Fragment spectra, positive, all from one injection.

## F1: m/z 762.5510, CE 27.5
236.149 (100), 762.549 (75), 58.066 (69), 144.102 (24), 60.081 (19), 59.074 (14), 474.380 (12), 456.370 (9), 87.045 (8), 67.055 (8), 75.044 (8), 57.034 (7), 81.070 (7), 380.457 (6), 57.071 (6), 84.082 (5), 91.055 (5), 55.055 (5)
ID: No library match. Formula: undetermined. Fragments with one fitting formula: 144.102 C7H14NO2+, 87.045 C4H7O2+, 84.082 C5H10N+, 81.070 C6H9+, 75.044 C3H7O2+, 67.055 C5H7+, 60.081 C3H10N+.

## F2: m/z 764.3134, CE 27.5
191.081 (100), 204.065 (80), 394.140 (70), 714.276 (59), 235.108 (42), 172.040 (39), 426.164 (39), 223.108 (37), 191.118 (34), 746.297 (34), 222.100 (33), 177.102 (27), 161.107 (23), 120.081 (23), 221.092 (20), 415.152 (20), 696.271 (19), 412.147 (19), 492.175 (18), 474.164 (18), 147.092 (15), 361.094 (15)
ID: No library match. Formula: undetermined. Fragments with one fitting formula: 147.092 C9H11N2+, 120.081 C8H10N+. Commonly read as 120.081 (phenylalanine immonium), though other structures fit.

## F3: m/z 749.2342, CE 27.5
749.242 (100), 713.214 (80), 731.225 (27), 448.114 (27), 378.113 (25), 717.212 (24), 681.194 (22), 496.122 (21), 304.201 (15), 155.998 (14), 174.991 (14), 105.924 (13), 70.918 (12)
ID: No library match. Formula: undetermined. Mass differences fit H2O to 731.225, 2 H2O to 713.214.

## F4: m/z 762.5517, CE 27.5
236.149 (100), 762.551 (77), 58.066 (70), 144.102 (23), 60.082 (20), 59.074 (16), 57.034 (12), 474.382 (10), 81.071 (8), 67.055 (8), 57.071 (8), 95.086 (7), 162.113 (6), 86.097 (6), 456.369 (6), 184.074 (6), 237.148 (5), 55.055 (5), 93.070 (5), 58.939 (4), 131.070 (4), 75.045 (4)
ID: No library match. Formula: undetermined. Fragments with one fitting formula: 162.113 C7H16NO3+, 144.102 C7H14NO2+, 95.086 C7H11+, 86.097 C5H12N+, 81.071 C6H9+, 67.055 C5H7+, 57.034 C3H5O+.

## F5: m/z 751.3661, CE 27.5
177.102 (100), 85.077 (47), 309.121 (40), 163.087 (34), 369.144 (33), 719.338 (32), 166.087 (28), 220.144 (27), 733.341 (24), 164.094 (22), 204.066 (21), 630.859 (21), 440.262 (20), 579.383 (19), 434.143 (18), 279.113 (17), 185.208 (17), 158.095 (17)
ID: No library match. Formula: undetermined. Fragments with one fitting formula: 166.087 C9H12NO2+, 85.077 C4H9N2+.

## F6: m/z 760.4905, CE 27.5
619.470 (100), 91.055 (76, C7H7+), 67.055 (71, C5H7+), 95.086 (56, C7H11+), 93.070 (54, C7H9+), 81.070 (49, C6H9+), 79.055 (37, C6H7+), 184.074 (35, C5H15NO4P+), 105.070 (29, C8H9+), 117.070 (29, C9H9+), 335.258 (23), 107.086 (23, C8H11+), 131.086 (20, C10H11+), 159.117 (18, C12H15+), 55.055 (18, C4H7+), 494.234 (18), 315.252 (18), 622.883 (18), 119.086 (16, C9H11+), 86.097 (16, C5H12N+), 282.307 (16), 251.149 (15)
ID: Ion formula C43H71NO8P+; adduct and structure open.

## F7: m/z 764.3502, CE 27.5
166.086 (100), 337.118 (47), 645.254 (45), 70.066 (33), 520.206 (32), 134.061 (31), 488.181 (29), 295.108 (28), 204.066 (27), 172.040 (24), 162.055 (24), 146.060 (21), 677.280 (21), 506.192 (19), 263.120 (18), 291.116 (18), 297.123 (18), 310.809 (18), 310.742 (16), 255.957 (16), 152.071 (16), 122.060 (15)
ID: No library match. Formula: undetermined. Fragments with one fitting formula: 152.071 C8H10NO2+, 122.060 C7H8NO+, 70.066 C4H8N+. Commonly read as 70.066 (proline immonium), though other structures fit.

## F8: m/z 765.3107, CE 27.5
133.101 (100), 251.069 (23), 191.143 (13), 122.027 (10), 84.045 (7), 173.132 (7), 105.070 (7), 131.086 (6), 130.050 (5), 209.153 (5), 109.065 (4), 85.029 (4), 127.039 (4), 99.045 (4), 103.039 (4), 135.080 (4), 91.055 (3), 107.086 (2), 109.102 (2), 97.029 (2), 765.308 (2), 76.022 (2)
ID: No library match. Formula: undetermined. Fragments with one fitting formula: 133.101 C10H13+, 131.086 C10H11+, 105.070 C8H9+, 84.045 C4H6NO+.

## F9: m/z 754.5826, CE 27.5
236.149 (100, C10H22NO5+), 58.066 (61, C3H8N+), 754.582 (25, C43H80NO9+ precursor), 736.569 (25), 654.493 (17), 60.081 (16, C3H10N+), 144.102 (15, C7H14NO2+), 59.074 (14), 460.362 (10), 718.560 (7), 57.070 (7, C4H9+), 442.352 (6), 57.034 (6, C3H5O+), 162.112 (5, C7H16NO3+), 67.055 (5, C5H7+), 184.073 (5), 95.086 (5, C7H11+), 75.045 (4, C3H7O2+), 87.045 (4, C4H7O2+), 71.086 (4, C5H11+), 512.356 (4), 69.070 (4)
ID: Tentative composition C43H80NO9+.

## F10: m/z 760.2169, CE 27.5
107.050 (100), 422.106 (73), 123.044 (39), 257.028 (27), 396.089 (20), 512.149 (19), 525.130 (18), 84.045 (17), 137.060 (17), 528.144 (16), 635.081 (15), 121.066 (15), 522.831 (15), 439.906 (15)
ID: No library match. Formula: undetermined. Fragments with one fitting formula: 123.044 C7H7O2+, 107.050 C7H7O+, 84.045 C4H6NO+. Commonly read as 84.045 (glutamate or glutamine fragment), though other structures fit.

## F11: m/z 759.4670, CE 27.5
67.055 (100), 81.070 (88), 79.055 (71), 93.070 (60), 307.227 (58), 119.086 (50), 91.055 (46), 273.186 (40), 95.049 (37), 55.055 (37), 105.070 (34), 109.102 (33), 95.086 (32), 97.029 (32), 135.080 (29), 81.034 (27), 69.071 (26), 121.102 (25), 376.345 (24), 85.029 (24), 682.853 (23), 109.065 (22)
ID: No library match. Tentative formulas, best first: C43H67O11+ (score 0.61, explains 84%). Top candidate: [M+H]+ of C43H66O11. If C43H67O11+: main product ions: 307.227 C19H31O3+, 273.186 C18H25O2+, 135.080 C9H11O+, 121.102 C9H13+, 119.086 C9H11+, 109.102 C8H13+, 109.065 C7H9O+, 105.070 C8H9+, 97.029 C5H5O2+, 95.086 C7H11+, 95.049 C6H7O+, 93.070 C7H9+, 91.055 C7H7+, 85.029 C4H5O2+, 81.070 C6H9+, 81.034 C5H5O+, 79.055 C6H7+, 69.071 C5H9+, 67.055 C5H7+, 55.055 C4H7+.

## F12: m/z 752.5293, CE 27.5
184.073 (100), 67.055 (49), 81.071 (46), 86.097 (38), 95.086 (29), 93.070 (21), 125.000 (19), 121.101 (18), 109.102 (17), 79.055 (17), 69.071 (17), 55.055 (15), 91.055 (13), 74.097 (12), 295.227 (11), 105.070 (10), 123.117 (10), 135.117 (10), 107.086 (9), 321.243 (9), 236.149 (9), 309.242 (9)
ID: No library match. Formula: undetermined. Fragments with one fitting formula: 135.117 C10H15+, 123.117 C9H15+, 121.101 C9H13+, 109.102 C8H13+, 107.086 C8H11+, 105.070 C8H9+, 95.086 C7H11+, 93.070 C7H9+, 91.055 C7H7+, 86.097 C5H12N+, 81.071 C6H9+, 79.055 C6H7+, 74.097 C4H12N+.

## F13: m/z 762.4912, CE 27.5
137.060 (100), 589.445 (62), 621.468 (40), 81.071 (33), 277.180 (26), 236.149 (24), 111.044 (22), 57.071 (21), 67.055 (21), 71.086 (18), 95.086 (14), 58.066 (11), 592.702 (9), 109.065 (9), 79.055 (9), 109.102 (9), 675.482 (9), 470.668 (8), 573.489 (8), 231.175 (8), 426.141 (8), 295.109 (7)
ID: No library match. Formula: undetermined. Fragments with one fitting formula: 111.044 C6H7O2+, 109.102 C8H13+, 109.065 C7H9O+, 95.086 C7H11+, 81.071 C6H9+, 79.055 C6H7+, 71.086 C5H11+.

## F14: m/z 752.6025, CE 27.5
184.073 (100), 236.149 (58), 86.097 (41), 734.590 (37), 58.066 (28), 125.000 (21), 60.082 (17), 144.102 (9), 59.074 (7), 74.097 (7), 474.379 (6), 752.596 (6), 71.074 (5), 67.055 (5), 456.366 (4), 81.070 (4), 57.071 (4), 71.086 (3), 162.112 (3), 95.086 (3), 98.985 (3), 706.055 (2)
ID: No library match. Formula: undetermined. Fragments with one fitting formula: 144.102 C7H14NO2+, 86.097 C5H12N+, 74.097 C4H12N+.

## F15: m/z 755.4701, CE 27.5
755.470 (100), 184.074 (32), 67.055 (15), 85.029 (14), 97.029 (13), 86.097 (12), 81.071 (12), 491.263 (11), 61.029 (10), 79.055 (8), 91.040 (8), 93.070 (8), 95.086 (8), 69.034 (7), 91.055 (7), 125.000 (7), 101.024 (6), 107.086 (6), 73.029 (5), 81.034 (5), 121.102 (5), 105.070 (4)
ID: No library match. Formula: undetermined. Fragments with one fitting formula: 107.086 C8H11+, 105.070 C8H9+, 101.024 C4H5O3+, 97.029 C5H5O2+, 95.086 C7H11+, 93.070 C7H9+, 91.055 C7H7+, 91.040 C3H7O3+, 86.097 C5H12N+, 85.029 C4H5O2+, 81.071 C6H9+, 81.034 C5H5O+, 79.055 C6H7+, 73.029 C3H5O2+. Commonly read as 91.055 (benzyl or tropylium), though other structures fit.

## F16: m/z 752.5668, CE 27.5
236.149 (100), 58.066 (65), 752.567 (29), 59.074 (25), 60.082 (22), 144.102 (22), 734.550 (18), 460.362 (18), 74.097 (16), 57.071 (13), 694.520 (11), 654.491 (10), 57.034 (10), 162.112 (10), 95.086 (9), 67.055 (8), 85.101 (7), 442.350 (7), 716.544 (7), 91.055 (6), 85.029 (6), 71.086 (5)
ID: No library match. Formula: undetermined. Fragments with one fitting formula: 95.086 C7H11+, 91.055 C7H7+, 85.101 C6H13+, 85.029 C4H5O2+, 74.097 C4H12N+, 71.086 C5H11+, 67.055 C5H7+, 57.071 C4H9+.

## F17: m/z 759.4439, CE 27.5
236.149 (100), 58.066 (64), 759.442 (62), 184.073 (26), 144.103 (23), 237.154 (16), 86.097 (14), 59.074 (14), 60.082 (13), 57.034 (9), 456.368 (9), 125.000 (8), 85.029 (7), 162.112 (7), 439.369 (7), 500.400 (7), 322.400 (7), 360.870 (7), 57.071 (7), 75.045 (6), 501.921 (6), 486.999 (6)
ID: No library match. Formula: undetermined. Fragments with one fitting formula: 162.112 C7H16NO3+, 144.103 C7H14NO2+, 86.097 C5H12N+, 85.029 C4H5O2+, 75.045 C3H7O2+.

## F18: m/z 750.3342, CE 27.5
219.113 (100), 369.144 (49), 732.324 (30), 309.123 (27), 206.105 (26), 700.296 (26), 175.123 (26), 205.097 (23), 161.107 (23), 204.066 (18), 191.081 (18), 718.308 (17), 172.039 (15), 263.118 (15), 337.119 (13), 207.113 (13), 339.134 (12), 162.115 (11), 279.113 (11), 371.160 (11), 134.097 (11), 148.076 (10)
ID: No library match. Formula: undetermined. Mass differences fit H2O to 732.324, CH4O to 718.308. Fragments with one fitting formula: 134.097 C9H12N+.

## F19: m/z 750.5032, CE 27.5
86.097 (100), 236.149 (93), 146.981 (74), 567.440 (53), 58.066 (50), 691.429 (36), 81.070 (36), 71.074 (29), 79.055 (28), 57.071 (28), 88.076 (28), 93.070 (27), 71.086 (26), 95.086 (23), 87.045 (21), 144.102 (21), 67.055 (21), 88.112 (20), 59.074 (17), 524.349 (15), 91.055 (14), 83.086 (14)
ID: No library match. Formula: undetermined. Fragments with one fitting formula: 144.102 C7H14NO2+, 95.086 C7H11+, 93.070 C7H9+, 91.055 C7H7+, 88.112 C5H14N+, 88.076 C4H10NO+, 87.045 C4H7O2+, 86.097 C5H12N+, 83.086 C6H11+, 81.070 C6H9+, 79.055 C6H7+, 71.086 C5H11+, 67.055 C5H7+, 57.071 C4H9+. Commonly read as 86.097 (leucine or isoleucine immonium), though other structures fit.

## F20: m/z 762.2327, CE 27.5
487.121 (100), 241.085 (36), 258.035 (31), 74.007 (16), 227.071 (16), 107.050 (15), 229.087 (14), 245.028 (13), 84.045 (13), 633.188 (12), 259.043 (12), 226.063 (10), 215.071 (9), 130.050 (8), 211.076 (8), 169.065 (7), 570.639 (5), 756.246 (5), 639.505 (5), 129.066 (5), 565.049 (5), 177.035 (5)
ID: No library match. Formula: undetermined. Fragments with one fitting formula: 130.050 C5H8NO3+, 107.050 C7H7O+.

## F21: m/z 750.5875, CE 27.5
236.149 (100, C10H22NO5+), 750.589 (85, C44H80NO8+ precursor), 58.066 (54, C3H8N+), 144.102 (25, C7H14NO2+), 474.380 (15, C26H52NO6+), 60.082 (13, C3H10N+), 59.074 (13), 87.045 (10, C4H7O2+), 71.086 (9, C5H11+), 95.086 (8, C7H11+), 57.071 (6, C4H9+), 236.172 (5), 85.029 (5, C4H5O2+), 162.114 (5), 456.368 (5), 75.045 (5, C3H7O2+), 184.074 (5), 57.034 (4, C3H5O+), 81.071 (4, C6H9+), 313.834 (4), 86.097 (4, C5H12N+), 161.029 (4)
ID: Tentative composition C44H80NO8+.

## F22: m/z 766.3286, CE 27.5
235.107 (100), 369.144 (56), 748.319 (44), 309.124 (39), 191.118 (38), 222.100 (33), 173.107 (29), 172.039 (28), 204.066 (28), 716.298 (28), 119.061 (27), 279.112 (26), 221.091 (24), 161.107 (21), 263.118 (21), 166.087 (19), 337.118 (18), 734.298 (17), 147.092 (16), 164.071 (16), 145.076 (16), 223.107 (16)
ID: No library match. Formula: undetermined. Mass differences fit H2O to 748.319. Fragments with one fitting formula: 173.107 C11H13N2+, 161.107 C10H13N2+, 147.092 C9H11N2+, 145.076 C9H9N2+, 119.061 C7H7N2+.

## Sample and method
Study organism: Marchantia polymorpha
Acquired on: Q Exactive
Project: Reference metabolome of Marchantia polymorpha, several tissues, redundant spectra removed
